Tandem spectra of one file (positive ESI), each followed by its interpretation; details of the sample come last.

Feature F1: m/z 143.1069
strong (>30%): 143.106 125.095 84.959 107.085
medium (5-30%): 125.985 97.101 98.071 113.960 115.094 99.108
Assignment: Likely formula C8H14O2 ([M+H]+, ion C8H15O2+). Elutes at 1.4 min.

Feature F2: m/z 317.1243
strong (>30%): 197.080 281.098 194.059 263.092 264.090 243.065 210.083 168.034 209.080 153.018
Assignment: Ion formula probably C14H21O8+. This scan alone may not settle the call. Elutes at 2.3 min.

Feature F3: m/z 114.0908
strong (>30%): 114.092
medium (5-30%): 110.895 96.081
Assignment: Composition C6H12NO+; not identified further. This scan alone may not settle the call. Elutes at 2.7 min.

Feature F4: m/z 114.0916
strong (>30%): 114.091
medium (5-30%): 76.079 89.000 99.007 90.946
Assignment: Ion formula probably C6H12NO+. Elutes at 1.5 min.

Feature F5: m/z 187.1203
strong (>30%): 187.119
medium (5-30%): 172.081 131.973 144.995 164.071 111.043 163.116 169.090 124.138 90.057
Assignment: Ion formula probably C10H16N2Na+. This ion alone may not settle the call. Much of the strong signal is not assigned to this ion. Elutes at 4.4 min.

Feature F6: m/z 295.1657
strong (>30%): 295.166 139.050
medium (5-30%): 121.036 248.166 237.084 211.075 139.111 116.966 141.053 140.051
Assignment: Tentative formulas, best first: C15H23N2O4+ (47% of fragment height). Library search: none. Elutes at 3.0 min.

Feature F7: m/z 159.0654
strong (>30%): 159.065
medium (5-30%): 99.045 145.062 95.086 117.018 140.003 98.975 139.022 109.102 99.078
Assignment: Ion formula probably C7H11O4+. Elutes at 3.0 min.

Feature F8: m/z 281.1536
strong (>30%): 281.155 [C19H21O2+ (precursor)] 211.074 [C14H11O2+ loss of C5H10] 107.050 [C7H7O+ loss of C12H14O] 133.065 [C9H9O+ loss of C10H12O] 189.126
medium (5-30%): 225.090 [C15H13O2+ loss of C4H8] 123.044 [C7H7O2+ loss of C12H14] 187.111 [C13H15O+ loss of C6H6O] 163.077 199.077 [C13H11O2+ loss of C6H10]
Assignment: Likely formula C19H20O2 ([M+H]+, ion C19H21O2+). (p = 0.79). Elutes at 3.7 min.
Candidates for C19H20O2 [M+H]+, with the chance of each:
Oc1ccc2cc1Oc1ccc(cc1)CCCC=CCC2, p=0.46
none of these, p=0.54

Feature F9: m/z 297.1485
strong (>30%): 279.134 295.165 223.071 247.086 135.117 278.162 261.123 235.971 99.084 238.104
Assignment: Ion formula probably C19H21O3+. Much of the strong signal is not assigned to this ion. Elutes at 3.4 min.

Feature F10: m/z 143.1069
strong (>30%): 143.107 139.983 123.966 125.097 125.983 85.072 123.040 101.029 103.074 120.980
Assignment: Composition C8H15O2+; not identified further. Much of the strong signal is not assigned to this ion. Elutes at 1.3 min.

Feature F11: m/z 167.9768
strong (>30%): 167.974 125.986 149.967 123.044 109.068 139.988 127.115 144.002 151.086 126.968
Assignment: Neutral losses: H2O to 149.967. No confident formula. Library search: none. Elutes at 2.6 min.

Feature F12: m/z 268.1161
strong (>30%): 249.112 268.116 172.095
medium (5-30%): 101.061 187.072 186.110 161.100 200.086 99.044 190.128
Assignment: Ion formula probably C11H19NNaO5+. This ion alone may not settle the call. Elutes at 2.8 min.

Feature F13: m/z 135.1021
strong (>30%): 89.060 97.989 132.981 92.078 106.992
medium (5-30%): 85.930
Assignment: Likely formula C6H14O3 ([M+H]+, ion C6H15O3+). Much of the strong signal is not assigned to this ion. Elutes at 0.9 min.

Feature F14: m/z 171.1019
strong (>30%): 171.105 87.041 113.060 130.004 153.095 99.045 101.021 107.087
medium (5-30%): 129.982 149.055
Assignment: Neutral losses: CH2O2 + H2O to 107.087. Small ions: 107.087 C8H11+. No confident formula. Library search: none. Elutes at 4.2 min.

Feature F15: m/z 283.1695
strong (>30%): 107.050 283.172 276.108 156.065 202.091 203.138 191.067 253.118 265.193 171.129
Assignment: Ion formula probably C19H23O2+. This scan alone may not settle the call. Much of the strong signal is not assigned to this ion. Elutes at 3.6 min.

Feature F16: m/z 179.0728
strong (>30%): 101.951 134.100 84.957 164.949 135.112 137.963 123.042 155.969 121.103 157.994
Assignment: No confident formula. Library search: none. Elutes at 4.5 min.

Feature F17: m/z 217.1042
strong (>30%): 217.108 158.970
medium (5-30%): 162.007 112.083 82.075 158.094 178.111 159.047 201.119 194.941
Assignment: No confident formula. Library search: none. Elutes at 1.5 min.

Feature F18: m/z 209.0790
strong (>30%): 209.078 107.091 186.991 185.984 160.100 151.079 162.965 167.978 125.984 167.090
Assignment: Ion formula probably C9H14NaO4+. This ion alone may not settle the call. Much of the strong signal is not assigned to this ion. Elutes at 2.4 min.

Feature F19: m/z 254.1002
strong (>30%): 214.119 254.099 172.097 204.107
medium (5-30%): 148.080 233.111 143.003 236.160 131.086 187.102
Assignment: No confident formula. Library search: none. Elutes at 4.4 min.

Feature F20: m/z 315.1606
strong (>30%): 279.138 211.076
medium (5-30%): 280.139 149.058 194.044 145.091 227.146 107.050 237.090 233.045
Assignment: Likely formula C19H22O4 ([M+H]+, ion C19H23O4+). Much of the strong signal is not assigned to this ion. Elutes at 3.6 min.

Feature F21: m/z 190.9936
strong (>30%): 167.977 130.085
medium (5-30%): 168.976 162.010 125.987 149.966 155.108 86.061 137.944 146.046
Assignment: No confident formula. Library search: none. Elutes at 2.0 min.

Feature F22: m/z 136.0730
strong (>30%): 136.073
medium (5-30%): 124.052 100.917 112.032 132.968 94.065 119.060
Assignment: Ion formula probably C6H11NNaO+. This scan alone may not settle the call. Elutes at 4.6 min.

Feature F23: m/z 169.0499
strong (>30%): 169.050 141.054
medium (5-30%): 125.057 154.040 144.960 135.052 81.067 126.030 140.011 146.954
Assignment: Ion formula probably C8H9O4+. Elutes at 2.1 min.

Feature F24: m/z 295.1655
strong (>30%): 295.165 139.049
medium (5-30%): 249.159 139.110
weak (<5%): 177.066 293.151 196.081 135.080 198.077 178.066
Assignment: Neutral losses: CH2O2 to 249.159. Tentative formulas, best first: C15H23N2O4+ (55% of fragment height). If right, neutral C15H22N2O4, [M+H]+. Under C15H23N2O4+: assigned ions: 249.159 C14H21N2O2+, 198.077 C9H12NO4+, 178.066 C13H8N+, 177.066 C9H9N2O2+, 139.049 C6H7N2O2+, 135.080 C9H11O+. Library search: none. Elutes at 3.2 min.

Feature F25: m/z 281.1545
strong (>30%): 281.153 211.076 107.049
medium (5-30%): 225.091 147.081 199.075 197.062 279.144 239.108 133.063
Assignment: Ion formula probably C19H21O2+. Elutes at 3.7 min.

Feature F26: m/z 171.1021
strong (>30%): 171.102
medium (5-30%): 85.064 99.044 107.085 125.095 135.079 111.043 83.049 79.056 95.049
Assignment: Composition C9H15O3+; not identified further. Elutes at 4.2 min.

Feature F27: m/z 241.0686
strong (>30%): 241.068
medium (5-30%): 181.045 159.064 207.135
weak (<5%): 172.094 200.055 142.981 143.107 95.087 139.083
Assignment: Ion formula probably C9H14NaO6+. Elutes at 3.0 min.

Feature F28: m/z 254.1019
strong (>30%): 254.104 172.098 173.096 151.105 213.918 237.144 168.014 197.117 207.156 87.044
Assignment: Small ions: 87.044 C4H7O2+. No confident formula. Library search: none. Elutes at 4.3 min.

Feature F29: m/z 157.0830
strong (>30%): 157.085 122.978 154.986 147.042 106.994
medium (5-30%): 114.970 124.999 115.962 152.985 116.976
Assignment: Ion formula probably C6H14NaO3+. The call may need more than this one scan. Much of the strong signal is not assigned to this ion. Elutes at 0.8 min.

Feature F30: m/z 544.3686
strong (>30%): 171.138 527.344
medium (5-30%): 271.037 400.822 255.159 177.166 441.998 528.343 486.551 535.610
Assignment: Neutral losses: NH3 to 527.344. No confident formula. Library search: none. Elutes at 4.9 min.

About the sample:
Source: Homo sapiens
Mass spectrometer: maXis
Preparation in this study: Skin swabs extracted; C18 reversed-phase LC-MS/MS, positive mode, maXis qTOF.
Material: skin swab
Method: C18 reversed-phase, positive mode, maXis
Data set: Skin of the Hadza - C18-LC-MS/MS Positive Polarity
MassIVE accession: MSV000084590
